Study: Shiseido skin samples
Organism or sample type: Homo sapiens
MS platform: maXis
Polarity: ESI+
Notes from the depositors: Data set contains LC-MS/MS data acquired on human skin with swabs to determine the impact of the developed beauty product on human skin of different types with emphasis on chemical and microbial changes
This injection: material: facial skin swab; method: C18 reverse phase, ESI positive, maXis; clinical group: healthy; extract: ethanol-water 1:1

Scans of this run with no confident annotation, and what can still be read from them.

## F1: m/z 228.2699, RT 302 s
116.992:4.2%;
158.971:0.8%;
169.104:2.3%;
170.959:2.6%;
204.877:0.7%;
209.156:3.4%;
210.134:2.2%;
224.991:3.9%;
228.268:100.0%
Best ion formula, uncertain: C15H34N+. This scan alone may not settle the call.

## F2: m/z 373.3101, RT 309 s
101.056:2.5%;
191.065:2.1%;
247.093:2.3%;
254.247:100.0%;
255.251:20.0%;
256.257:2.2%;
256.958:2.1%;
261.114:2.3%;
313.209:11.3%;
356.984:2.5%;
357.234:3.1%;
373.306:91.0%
Tentatively CCCCCCCCCCCCCC(=O)NCCN(CCO)CC(=O)O or a related isomer (C20H40N2O4, [M+H]+). Likely class: Carboxylic acids and derivatives. This scan alone may not settle the call. (p = 0.54).
Peak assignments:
254.247: C16H32NO+
373.306: C20H41N2O4+ (precursor)
Candidates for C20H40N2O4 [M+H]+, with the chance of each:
54% CCCCCCCCCCCCCC(=O)NCCN(CCO)CC(=O)O
46% other

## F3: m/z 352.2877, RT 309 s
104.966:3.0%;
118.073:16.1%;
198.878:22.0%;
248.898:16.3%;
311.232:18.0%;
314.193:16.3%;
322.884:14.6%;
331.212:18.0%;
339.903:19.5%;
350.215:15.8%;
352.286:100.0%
Best ion formula, uncertain: C21H38NO3+. This scan alone may not settle the call. Some main peaks are unassigned, so the spectrum may be mixed.

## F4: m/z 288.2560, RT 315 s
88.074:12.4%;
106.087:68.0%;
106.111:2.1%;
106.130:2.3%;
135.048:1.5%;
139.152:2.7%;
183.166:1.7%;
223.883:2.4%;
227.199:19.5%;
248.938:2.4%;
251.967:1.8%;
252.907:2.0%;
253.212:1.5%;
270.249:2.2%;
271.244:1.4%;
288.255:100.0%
Tentatively Lauryl diethanolamide, CCCCCCCCCCCC(=O)N(CCO)CCO or a related isomer (C16H33NO3, [M+H]+). This scan alone may not settle the call. (p = 0.55).
Peak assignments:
88.074: C4H10NO+
106.087: C4H12NO2+
227.199: C14H27O2+ loss of C2H7NO
288.255: C16H34NO3+ (precursor)
Candidates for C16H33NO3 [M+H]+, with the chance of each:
35% Lauryl diethanolamide, CCCCCCCCCCCC(=O)N(CCO)CCO
65% other

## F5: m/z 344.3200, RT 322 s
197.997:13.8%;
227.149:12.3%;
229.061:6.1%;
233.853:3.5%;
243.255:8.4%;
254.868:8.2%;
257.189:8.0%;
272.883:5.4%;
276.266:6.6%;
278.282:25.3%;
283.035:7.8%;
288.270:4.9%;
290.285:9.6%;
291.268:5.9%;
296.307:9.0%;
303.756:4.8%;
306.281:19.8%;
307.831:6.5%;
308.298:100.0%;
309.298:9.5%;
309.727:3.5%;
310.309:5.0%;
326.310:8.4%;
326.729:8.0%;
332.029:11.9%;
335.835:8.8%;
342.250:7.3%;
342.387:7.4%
Composition C20H42NO3+; not identified further. This scan alone may not settle the call. (p = 0.95).
Peak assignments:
276.266: C19H34N+ loss of CH8O3
278.282: C19H36N+ loss of CH6O3
290.285: C20H36N+ loss of 3 H2O
291.268: C20H35O+ loss of 2 H2O + NH3
308.298: C20H38NO+ loss of 2 H2O

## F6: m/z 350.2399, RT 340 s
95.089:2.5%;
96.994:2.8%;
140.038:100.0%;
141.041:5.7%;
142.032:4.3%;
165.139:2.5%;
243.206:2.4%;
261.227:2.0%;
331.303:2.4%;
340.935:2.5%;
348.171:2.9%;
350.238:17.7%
Likely 2-[methyl(tetradecanoyl)amino]ethanesulfonic acid, CCCCCCCCCCCCCC(=O)N(C)CCS(=O)(=O)O or a close isomer (C17H35NO4S, [M+H]+). Likely class: Fatty Acyls. (p = 0.72).
Peak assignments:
140.038: C3H10NO3S+
142.032: C6H8NOS+
350.238: C17H36NO4S+ (precursor)
Candidates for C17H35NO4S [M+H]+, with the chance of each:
72% 2-[methyl(tetradecanoyl)amino]ethanesulfonic acid, CCCCCCCCCCCCCC(=O)N(C)CCS(=O)(=O)O
28% other

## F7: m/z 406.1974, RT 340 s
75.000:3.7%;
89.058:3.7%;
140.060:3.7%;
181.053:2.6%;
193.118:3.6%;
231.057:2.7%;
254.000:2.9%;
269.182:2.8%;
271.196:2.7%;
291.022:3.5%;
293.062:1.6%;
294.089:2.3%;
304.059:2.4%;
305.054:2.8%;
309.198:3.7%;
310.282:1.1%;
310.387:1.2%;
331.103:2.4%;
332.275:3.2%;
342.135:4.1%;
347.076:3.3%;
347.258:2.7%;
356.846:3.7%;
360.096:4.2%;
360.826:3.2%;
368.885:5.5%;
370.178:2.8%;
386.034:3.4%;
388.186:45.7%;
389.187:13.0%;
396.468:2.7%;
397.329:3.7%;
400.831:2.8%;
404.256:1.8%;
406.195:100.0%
Mass differences fit H2O to 388.186. Small ions: 89.058 C4H9O2+. Formula candidates: C24H25FN3O2+ (score 0.26, explains 45%); C21H26F2N3O3+ (score 0.22, explains 45%).

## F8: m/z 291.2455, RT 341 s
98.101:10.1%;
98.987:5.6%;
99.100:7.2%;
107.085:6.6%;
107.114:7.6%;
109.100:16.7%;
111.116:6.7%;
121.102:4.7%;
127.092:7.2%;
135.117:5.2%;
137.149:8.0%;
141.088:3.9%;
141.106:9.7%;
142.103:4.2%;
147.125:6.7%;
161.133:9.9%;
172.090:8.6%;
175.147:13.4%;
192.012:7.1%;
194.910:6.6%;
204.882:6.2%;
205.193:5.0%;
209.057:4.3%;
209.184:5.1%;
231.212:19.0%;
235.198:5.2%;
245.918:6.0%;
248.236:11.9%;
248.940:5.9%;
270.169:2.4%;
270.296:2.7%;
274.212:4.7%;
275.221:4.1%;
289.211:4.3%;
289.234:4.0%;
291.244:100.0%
Small ions: 121.102 C9H13+, 111.116 C8H15+.

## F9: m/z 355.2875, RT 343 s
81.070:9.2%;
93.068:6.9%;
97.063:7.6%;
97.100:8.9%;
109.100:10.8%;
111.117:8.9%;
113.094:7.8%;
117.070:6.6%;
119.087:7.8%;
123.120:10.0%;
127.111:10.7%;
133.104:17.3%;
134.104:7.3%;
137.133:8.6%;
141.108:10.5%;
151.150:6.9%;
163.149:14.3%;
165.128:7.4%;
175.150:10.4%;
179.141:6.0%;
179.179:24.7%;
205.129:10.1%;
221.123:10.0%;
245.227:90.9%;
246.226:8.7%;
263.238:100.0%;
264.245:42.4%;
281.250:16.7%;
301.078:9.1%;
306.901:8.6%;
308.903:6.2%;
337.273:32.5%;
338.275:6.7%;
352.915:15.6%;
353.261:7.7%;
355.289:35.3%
A weak lead: MG 18:2, C21H38O4, [M+H]+. (p = 0.69).
Peak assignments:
81.070: C6H9+
93.068: C7H9+
97.100: C7H13+
109.100: C8H13+
111.117: C8H15+
113.094: C7H13O+
117.070: C9H9+
119.087: C9H11+
127.111: C8H15O+
137.133: C10H17+
151.150: C11H19+
163.149: C12H19+
165.128: C11H17O+
175.150: C13H19+
179.141: C12H19O+
179.179: C13H23+
245.227: C18H29+
263.238: C18H31O+ loss of C3H8O3
281.250: C18H33O2+ loss of C3H6O2
337.273: C21H37O3+ loss of H2O

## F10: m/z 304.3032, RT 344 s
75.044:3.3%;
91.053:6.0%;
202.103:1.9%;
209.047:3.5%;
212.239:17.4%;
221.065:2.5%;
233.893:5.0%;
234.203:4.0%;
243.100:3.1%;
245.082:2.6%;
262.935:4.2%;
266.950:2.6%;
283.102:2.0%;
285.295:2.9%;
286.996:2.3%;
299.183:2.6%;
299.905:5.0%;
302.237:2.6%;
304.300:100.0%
Composition C21H38N+; not identified further. This scan alone may not settle the call.

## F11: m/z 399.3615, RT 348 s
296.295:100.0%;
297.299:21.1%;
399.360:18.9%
Likely pendecamaine, CCCCCCCCCCCCCCCC(=O)NCCC[N+](C)(C)CC(=O)[O-] or a close isomer (C23H46N2O3, [M+H]+). Likely class: Carboxylic acids and derivatives. (p = 0.80).
Peak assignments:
296.295: C19H38NO+
399.360: C23H47N2O3+ (precursor)
Candidates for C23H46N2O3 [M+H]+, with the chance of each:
80% pendecamaine, CCCCCCCCCCCCCCCC(=O)NCCC[N+](C)(C)CC(=O)[O-]
20% other

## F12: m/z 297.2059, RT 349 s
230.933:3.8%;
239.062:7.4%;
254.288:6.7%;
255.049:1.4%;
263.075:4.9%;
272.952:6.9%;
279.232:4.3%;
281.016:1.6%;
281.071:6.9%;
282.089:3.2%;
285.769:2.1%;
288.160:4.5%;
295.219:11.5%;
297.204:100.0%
Composition C15H30NaO4+; not identified further. This ion alone may not settle the call.

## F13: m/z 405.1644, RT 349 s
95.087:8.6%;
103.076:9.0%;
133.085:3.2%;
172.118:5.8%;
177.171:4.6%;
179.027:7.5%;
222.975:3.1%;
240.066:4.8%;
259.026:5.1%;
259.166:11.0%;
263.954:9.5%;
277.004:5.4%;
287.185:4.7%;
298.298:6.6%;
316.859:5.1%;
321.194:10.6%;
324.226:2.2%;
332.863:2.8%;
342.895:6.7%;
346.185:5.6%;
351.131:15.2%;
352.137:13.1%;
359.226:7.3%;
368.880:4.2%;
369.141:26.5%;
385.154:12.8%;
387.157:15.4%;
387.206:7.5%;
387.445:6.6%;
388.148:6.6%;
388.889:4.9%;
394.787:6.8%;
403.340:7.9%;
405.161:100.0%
Mass differences fit H2O to 387.157, 2 H2O to 369.141, 3 H2O to 351.131. Formula candidates: C21H26FN2O3S+ (score 0.97, explains 57%). Top candidate: [M+H]+ of C21H25FN2O3S. Under C21H26FN2O3S+: main product ions: 387.157 C21H24FN2O2S+, 385.154 C21H25N2O3S+, 369.141 C21H22FN2OS+, 351.131 C21H20FN2S+, 346.185 C20H25FNO3+, 321.194 C21H25N2O+, 103.076 C5H11O2+, 95.087 C7H11+.

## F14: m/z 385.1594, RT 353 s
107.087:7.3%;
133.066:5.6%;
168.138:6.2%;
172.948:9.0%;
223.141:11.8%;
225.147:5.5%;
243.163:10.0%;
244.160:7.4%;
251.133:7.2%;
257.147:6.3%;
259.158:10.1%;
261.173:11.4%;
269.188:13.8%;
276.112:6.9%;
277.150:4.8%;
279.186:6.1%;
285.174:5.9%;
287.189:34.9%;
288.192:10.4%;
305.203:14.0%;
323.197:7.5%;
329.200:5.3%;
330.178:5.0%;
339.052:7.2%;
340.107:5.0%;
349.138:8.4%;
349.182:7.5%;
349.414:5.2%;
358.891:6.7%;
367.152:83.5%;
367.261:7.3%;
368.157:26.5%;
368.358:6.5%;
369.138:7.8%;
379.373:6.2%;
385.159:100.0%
Mass differences fit H2O to 367.152, 2 H2O to 349.138, SO3 to 305.203. Small ions: 107.087 C8H11+. Formula candidates: C21H25N2O3S+ (score 0.44, explains 76%).

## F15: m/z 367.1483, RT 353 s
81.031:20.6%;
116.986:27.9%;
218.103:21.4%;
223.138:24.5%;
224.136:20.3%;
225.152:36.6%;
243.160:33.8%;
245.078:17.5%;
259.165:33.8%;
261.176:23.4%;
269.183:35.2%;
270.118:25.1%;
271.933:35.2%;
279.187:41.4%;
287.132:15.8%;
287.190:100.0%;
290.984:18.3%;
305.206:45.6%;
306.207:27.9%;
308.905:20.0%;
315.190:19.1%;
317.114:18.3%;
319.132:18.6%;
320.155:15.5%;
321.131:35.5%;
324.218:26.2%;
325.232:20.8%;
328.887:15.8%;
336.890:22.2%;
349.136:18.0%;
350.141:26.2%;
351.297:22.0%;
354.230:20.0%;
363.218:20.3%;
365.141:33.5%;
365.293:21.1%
Mass differences fit H2O to 349.136, SO3 to 287.190.

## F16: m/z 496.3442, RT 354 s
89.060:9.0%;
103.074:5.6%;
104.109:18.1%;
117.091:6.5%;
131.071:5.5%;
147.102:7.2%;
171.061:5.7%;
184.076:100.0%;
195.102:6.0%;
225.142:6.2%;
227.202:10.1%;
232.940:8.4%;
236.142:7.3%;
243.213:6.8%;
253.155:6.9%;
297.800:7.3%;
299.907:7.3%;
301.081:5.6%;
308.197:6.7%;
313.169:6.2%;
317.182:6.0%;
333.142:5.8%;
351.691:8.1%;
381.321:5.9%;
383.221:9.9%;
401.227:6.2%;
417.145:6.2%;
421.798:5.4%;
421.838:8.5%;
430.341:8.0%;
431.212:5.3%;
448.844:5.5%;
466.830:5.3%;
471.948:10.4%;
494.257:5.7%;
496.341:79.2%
Composition C24H51NO7P+; not identified further. This scan alone may not settle the call. (p = 0.94).
Peak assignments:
103.074: C5H11O2+
117.091: C6H13O2+
131.071: C6H11O3+
147.102: C7H15O3+
184.076: C12H10NO+
195.102: C11H15O3+
227.202: C14H27O2+
243.213: C18H27+
253.155: C11H26O4P+
308.197: C14H31NO4P+
383.221: C17H36O7P+
496.341: C24H51NO7P+ (precursor)
